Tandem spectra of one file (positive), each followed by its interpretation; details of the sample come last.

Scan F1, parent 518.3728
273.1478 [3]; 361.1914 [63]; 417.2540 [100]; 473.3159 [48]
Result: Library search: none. Candidate ion formulas, none certain: C31H53NO3P+ (score 0.24, explains 96%). Losses from the precursor: C2H7N to 473.3159. Retention 2219 s.

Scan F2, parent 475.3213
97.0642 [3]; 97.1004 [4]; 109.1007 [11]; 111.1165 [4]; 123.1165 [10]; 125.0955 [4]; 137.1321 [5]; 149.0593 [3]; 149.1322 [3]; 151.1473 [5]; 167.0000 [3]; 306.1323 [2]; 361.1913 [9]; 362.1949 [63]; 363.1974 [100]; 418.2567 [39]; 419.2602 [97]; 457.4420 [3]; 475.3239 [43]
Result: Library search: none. No formula scored well. Losses from the precursor: C4H8 to 419.2602. Fragments with one fitting formula: 123.1165 C9H15+, 109.1007 C8H13+. Retention 2222 s.

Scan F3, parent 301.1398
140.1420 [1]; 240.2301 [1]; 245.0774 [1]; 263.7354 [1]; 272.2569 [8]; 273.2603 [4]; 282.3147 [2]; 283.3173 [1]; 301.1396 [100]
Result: Tentative composition C16H22NaO4+. Retention 2223 s.

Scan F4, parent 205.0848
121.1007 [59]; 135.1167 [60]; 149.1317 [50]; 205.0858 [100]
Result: Composition C12H13O3+; not identified further. This scan alone may not settle the call. Retention 2228 s.

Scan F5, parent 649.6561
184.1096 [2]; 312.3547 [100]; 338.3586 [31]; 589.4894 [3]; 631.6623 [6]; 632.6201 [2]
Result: Tentative composition C42H85N2O2+. This scan alone may not settle the call. Much of the strong signal is not assigned to this ion. Retention 2230 s.

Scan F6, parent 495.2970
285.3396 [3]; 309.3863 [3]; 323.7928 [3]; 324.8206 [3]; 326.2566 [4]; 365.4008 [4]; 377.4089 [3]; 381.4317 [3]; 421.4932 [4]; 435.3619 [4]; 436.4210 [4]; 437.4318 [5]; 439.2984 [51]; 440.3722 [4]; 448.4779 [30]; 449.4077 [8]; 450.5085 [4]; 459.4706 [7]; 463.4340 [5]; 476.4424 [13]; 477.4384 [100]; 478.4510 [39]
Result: Tentative composition C33H39N2O2+. Retention 2234 s.

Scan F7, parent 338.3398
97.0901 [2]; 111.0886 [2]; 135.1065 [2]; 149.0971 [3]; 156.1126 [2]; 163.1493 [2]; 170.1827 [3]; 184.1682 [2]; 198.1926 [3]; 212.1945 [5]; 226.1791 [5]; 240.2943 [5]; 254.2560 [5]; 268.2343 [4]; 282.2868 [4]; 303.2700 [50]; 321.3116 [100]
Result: Tentative composition C22H44NO+. Retention 2237 s.

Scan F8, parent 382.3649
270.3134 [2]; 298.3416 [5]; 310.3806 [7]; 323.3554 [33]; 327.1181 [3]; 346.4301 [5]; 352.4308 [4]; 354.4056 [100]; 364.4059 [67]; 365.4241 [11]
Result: Composition C24H48NO2+; not identified further. This scan alone may not settle the call. Much of the strong signal is not assigned to this ion. Retention 2243 s.

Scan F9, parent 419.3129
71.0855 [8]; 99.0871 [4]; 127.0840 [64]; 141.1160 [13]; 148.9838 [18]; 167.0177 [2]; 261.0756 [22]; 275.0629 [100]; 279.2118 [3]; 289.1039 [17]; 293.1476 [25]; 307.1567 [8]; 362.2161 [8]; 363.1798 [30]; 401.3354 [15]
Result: Tentative composition C26H43O4+. This scan alone may not settle the call. Much of the strong signal is not assigned to this ion. Retention 2245 s.

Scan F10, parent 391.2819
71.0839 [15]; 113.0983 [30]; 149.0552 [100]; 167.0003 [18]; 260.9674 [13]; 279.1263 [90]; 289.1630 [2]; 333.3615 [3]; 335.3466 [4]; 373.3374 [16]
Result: Tentative composition C24H39O4+. Much of the strong signal is not assigned to this ion. Retention 2252 s.

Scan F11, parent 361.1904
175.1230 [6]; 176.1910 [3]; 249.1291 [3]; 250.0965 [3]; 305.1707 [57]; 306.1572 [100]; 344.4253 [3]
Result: Tentative composition C21H30O3P+. This scan alone may not settle the call. Much of the strong signal is not assigned to this ion. Retention 2255 s.

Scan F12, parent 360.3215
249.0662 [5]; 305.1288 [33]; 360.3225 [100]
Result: Tentative composition C22H43NNaO+. Another ion of the same compound would help confirm this. Retention 2256 s.

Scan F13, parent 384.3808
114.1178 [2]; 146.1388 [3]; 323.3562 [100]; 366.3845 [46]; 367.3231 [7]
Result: Tentative composition C24H50NO2+. This scan alone may not settle the call. Retention 2262 s.

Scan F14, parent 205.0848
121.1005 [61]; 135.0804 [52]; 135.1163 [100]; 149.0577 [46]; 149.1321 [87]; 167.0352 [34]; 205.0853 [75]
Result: Tentative composition C12H13O3+. The call may need more than this one scan. Retention 2291 s.

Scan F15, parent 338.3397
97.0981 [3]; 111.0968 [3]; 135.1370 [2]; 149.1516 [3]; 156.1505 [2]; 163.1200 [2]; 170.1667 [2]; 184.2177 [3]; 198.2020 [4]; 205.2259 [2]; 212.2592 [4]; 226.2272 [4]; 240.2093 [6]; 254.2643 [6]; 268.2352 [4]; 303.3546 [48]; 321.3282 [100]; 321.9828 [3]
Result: Composition C22H44NO+; not identified further. This scan alone may not settle the call. Much of the strong signal is not assigned to this ion. Retention 2305 s.

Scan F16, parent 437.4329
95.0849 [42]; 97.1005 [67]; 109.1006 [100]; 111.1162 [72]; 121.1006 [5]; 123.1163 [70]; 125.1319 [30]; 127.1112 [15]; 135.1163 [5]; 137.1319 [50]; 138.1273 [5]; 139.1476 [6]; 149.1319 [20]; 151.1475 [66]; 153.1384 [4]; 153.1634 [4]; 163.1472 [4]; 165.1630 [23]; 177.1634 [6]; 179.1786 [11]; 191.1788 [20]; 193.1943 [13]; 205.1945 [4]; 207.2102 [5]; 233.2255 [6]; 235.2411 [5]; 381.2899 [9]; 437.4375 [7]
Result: Likely formula C29H56O2 ([M+H]+, ion C29H57O2+). (p = 0.86). Retention 2306 s.
Annotated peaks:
437.4375 C29H57O2+ (precursor)
235.2411 C17H31+
233.2255 C17H29+
207.2102 C15H27+
205.1945 C15H25+
193.1943 C14H25+
191.1788 C14H23+
179.1786 C13H23+
177.1634 C13H21+
165.1630 C12H21+
163.1472 C12H19+
153.1634 C11H21+
151.1475 C11H19+
149.1319 C11H17+
139.1476 C10H19+
137.1319 C10H17+
135.1163 C10H15+
127.1112 C8H15O+
125.1319 C9H17+
123.1163 C9H15+
121.1006 C9H13+
111.1162 C8H15+
109.1006 C8H13+
97.1005 C7H13+
95.0849 C7H11+

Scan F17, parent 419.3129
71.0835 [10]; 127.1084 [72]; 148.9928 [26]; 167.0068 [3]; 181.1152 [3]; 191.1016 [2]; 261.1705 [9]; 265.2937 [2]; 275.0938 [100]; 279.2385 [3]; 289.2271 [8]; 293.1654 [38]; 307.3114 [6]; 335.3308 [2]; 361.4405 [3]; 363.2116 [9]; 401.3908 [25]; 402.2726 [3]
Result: Composition C26H43O4+; not identified further. This scan alone may not settle the call. Much of the strong signal is not assigned to this ion. Retention 2311 s.

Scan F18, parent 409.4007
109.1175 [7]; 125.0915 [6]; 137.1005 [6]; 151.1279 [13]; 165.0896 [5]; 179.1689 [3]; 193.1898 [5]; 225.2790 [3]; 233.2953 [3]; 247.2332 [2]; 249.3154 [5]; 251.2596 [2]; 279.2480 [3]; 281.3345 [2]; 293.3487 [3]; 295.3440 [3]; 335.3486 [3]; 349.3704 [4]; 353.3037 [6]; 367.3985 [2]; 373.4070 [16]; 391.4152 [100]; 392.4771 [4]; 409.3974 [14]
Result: Composition C27H53O2+; not identified further. This scan alone may not settle the call. Much of the strong signal is not assigned to this ion. Retention 2317 s.

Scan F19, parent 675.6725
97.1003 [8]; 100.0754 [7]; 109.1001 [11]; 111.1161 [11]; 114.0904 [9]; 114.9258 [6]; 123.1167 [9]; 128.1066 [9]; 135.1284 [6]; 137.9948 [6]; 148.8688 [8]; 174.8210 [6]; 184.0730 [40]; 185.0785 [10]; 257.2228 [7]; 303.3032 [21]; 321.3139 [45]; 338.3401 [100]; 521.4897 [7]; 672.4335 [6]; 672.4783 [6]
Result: The ion at 338.3401 would be the monomer if this is a proton-bound dimer. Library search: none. No formula scored well. Fragments with one fitting formula: 128.1066 C7H14NO+, 123.1167 C9H15+, 111.1161 C8H15+, 109.1001 C8H13+, 100.0754 C5H10NO+, 97.1003 C7H13+. Retention 2319 s.

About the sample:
Source: Homo sapiens
MS platform: LTQ Orbitrap Velos
Time: 48 h
Material: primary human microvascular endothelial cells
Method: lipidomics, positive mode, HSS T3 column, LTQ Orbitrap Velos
Treatment: icMERS-CoV infection
Extract: MPLEx chloroform phase (lipids)
Project: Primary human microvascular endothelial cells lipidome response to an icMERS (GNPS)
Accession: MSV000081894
